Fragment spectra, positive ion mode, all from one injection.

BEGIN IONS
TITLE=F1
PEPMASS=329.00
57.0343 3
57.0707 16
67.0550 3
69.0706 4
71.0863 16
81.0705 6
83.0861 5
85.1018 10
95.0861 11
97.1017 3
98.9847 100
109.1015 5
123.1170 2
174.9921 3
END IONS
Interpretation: By mass alone: 109.1015 C8H13+, 95.0861 C7H11+, 85.1018 C6H13+, 83.0861 C6H11+, 81.0705 C6H9+, 71.0863 C5H11+. No confident formula. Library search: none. RT = 37.5 min

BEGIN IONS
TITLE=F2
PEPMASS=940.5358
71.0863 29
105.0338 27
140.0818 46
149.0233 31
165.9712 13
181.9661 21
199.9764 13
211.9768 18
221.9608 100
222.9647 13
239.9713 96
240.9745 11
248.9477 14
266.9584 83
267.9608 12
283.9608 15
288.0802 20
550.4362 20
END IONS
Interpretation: By mass alone: 71.0863 C5H11+. No confident formula. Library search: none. RT = 37.6 min

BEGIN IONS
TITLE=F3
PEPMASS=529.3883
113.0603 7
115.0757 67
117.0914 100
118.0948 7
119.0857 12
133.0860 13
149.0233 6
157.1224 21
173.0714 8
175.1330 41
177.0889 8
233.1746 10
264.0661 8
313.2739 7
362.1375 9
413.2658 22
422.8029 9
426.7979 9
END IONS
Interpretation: By mass alone: 119.0857 C9H11+, 117.0914 C6H13O2+, 115.0757 C6H11O2+, 113.0603 C6H9O2+. No confident formula. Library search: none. RT = 37.3 min

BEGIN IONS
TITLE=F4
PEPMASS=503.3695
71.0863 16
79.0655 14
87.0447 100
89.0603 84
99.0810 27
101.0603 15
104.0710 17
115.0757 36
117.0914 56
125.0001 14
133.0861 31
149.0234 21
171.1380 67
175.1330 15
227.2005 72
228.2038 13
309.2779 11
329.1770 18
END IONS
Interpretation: By mass alone: 117.0914 C6H13O2+, 115.0757 C6H11O2+, 104.0710 C4H10NO2+, 101.0603 C5H9O2+, 99.0810 C6H11O+, 89.0603 C4H9O2+, 87.0447 C4H7O2+, 71.0863 C5H11+. No confident formula. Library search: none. RT = 37.4 min

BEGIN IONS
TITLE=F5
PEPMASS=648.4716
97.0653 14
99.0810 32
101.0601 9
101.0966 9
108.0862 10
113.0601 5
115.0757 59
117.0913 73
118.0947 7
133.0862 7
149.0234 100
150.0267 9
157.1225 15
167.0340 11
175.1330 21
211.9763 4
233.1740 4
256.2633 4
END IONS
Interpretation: By mass alone: 117.0913 C6H13O2+, 115.0757 C6H11O2+, 113.0601 C6H9O2+, 101.0966 C6H13O+, 101.0601 C5H9O2+, 99.0810 C6H11O+, 97.0653 C6H9O+. No confident formula. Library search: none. RT = 37.5 min

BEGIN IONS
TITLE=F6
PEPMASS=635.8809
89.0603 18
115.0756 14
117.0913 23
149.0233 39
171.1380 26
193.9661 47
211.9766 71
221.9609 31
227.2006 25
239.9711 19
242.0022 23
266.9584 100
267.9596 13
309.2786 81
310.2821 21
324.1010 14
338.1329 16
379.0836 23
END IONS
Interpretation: By mass alone: 117.0913 C6H13O2+, 115.0756 C6H11O2+, 89.0603 C4H9O2+. No confident formula. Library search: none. RT = 37.6 min

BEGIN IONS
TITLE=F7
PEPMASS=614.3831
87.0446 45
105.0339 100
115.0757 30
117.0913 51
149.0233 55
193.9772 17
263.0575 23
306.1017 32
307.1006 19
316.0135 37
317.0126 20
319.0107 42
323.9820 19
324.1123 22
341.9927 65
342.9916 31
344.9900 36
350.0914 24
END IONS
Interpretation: By mass alone: 117.0913 C6H13O2+, 115.0757 C6H11O2+, 87.0446 C4H7O2+. No confident formula. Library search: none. RT = 37.5 min

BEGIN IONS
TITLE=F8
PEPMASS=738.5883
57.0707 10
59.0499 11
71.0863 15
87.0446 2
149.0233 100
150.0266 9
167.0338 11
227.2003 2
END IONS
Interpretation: By mass alone: 71.0863 C5H11+, 59.0499 C3H7O+, 57.0707 C4H9+. No confident formula. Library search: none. RT = 37.5 min

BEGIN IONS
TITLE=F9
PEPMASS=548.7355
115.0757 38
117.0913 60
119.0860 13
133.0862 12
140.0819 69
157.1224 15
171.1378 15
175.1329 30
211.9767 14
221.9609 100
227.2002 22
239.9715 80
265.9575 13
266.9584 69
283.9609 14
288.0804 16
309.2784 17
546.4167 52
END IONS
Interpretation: By mass alone: 119.0860 C9H11+, 117.0913 C6H13O2+, 115.0757 C6H11O2+. No confident formula. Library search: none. RT = 37.3 min

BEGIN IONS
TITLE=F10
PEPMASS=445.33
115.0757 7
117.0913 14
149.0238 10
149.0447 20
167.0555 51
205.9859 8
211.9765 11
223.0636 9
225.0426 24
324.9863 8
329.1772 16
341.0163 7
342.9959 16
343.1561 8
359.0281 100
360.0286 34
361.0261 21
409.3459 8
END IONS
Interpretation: Reads as siloxane background ion. Confidence 0.95. RT = 37.4 min

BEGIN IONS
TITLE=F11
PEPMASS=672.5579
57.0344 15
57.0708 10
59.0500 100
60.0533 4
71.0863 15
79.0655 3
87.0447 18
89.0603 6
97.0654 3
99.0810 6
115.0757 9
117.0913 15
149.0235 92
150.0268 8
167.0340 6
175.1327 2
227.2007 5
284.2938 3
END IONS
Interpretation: By mass alone: 117.0913 C6H13O2+, 115.0757 C6H11O2+, 99.0810 C6H11O+, 89.0603 C4H9O2+, 87.0447 C4H7O2+, 71.0863 C5H11+. No confident formula. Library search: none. RT = 37.4 min

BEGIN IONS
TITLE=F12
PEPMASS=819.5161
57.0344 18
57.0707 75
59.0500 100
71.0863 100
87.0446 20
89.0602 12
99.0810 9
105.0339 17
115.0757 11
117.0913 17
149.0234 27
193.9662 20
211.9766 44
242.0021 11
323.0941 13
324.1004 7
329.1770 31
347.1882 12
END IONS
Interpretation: By mass alone: 117.0913 C6H13O2+, 115.0757 C6H11O2+, 99.0810 C6H11O+, 89.0602 C4H9O2+, 87.0446 C4H7O2+, 71.0863 C5H11+, 59.0500 C3H7O+. No confident formula. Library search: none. RT = 37.6 min

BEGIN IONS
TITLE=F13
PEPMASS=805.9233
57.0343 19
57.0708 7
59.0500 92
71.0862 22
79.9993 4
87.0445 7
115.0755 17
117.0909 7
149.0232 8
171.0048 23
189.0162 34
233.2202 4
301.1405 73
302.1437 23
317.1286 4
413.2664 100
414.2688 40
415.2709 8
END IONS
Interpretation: By mass alone: 115.0755 C6H11O2+, 87.0445 C4H7O2+, 71.0862 C5H11+, 57.0343 C3H5O+. No confident formula. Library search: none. RT = 37.6 min

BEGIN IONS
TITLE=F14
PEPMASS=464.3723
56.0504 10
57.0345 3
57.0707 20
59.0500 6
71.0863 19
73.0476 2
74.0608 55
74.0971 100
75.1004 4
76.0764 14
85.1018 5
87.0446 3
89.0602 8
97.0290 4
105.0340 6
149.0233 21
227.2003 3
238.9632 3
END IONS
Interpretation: By mass alone: 89.0602 C4H9O2+, 76.0764 C3H10NO+, 74.0971 C4H12N+, 74.0608 C3H8NO+, 71.0863 C5H11+, 59.0500 C3H7O+. No confident formula. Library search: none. RT = 37.6 min

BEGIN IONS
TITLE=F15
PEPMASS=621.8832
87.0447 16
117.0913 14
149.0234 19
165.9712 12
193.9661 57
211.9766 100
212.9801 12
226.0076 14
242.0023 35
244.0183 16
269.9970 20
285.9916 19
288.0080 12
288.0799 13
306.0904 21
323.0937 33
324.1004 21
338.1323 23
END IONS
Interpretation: By mass alone: 117.0913 C6H13O2+, 87.0447 C4H7O2+. No confident formula. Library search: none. RT = 37.5 min

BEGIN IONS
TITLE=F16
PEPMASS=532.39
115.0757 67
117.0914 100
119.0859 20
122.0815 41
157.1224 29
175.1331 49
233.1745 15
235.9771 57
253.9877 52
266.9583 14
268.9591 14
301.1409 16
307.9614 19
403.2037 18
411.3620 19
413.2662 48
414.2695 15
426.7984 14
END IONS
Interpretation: By mass alone: 122.0815 C4H12NO3+, 119.0859 C9H11+, 117.0914 C6H13O2+, 115.0757 C6H11O2+. No confident formula. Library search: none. RT = 37.4 min

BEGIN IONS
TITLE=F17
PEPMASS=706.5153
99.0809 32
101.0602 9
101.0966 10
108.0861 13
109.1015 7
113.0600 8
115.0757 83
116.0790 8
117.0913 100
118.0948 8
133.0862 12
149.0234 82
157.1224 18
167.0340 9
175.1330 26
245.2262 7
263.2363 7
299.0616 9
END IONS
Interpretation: By mass alone: 117.0913 C6H13O2+, 115.0757 C6H11O2+, 113.0600 C6H9O2+, 109.1015 C8H13+, 101.0966 C6H13O+, 101.0602 C5H9O2+, 99.0809 C6H11O+. No confident formula. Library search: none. RT = 37.5 min

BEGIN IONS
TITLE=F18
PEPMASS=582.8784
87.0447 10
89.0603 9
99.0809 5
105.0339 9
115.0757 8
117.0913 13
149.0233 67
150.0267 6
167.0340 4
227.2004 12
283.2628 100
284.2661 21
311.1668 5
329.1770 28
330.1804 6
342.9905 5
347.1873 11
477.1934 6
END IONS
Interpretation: By mass alone: 117.0913 C6H13O2+, 115.0757 C6H11O2+, 89.0603 C4H9O2+, 87.0447 C4H7O2+. No confident formula. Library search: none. RT = 37.5 min

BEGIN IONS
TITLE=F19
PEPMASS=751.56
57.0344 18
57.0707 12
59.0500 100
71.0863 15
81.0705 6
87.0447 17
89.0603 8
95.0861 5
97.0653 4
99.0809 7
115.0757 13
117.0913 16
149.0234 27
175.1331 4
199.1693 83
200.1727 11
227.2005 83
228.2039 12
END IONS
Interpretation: By mass alone: 117.0913 C6H13O2+, 115.0757 C6H11O2+, 99.0809 C6H11O+, 89.0603 C4H9O2+, 87.0447 C4H7O2+, 81.0705 C6H9+, 71.0863 C5H11+, 59.0500 C3H7O+. No confident formula. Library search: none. RT = 37.5 min

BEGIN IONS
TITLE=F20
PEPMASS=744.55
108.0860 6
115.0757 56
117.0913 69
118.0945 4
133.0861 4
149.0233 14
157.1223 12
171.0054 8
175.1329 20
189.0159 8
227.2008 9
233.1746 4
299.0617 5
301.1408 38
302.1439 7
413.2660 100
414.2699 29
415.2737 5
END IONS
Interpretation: By mass alone: 117.0913 C6H13O2+, 115.0757 C6H11O2+. No confident formula. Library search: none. RT = 37.4 min

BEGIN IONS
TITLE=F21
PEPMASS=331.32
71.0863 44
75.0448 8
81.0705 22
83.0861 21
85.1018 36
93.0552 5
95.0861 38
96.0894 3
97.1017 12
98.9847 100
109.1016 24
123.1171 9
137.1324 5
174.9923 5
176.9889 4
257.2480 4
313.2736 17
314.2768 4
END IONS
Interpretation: By mass alone: 123.1171 C9H15+, 109.1016 C8H13+, 97.1017 C7H13+, 95.0861 C7H11+, 93.0552 C3H9O3+, 85.1018 C6H13+, 83.0861 C6H11+, 81.0705 C6H9+, 75.0448 C3H7O2+, 71.0863 C5H11+. No confident formula. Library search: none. RT = 37.5 min

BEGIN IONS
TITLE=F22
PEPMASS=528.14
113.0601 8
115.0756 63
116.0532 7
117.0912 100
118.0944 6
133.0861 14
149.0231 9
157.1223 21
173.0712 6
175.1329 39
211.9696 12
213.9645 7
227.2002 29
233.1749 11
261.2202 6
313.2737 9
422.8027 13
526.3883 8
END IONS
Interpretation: By mass alone: 117.0912 C6H13O2+, 115.0756 C6H11O2+, 113.0601 C6H9O2+. No confident formula. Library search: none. RT = 37.3 min

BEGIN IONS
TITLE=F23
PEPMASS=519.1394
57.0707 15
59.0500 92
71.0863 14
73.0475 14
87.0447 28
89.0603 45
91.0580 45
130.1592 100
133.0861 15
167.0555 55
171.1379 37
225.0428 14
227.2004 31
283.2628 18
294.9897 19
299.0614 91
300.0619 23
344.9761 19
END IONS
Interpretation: Reads as siloxane background ion. Confidence 0.95. RT = 37.5 min

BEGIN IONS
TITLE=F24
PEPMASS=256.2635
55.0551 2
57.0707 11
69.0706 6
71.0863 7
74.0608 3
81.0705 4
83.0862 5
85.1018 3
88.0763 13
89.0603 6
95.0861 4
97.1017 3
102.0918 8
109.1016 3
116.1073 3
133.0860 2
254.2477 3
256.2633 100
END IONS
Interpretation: By mass alone: 116.1073 C6H14NO+, 102.0918 C5H12NO+, 97.1017 C7H13+, 88.0763 C4H10NO+, 85.1018 C6H13+, 83.0862 C6H11+, 74.0608 C3H8NO+, 71.0863 C5H11+, 69.0706 C5H9+. No confident formula. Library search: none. RT = 37.3 min

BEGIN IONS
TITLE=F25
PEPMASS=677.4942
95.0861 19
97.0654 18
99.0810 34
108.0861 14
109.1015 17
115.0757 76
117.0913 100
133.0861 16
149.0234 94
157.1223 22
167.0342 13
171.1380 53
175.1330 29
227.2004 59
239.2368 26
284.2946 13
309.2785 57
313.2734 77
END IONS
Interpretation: By mass alone: 117.0913 C6H13O2+, 115.0757 C6H11O2+, 109.1015 C8H13+, 99.0810 C6H11O+, 97.0654 C6H9O+, 95.0861 C7H11+. No confident formula. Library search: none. RT = 37.4 min

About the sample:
Organism: Theonella swinhoei
Acquired on: Q Exactive
Sample: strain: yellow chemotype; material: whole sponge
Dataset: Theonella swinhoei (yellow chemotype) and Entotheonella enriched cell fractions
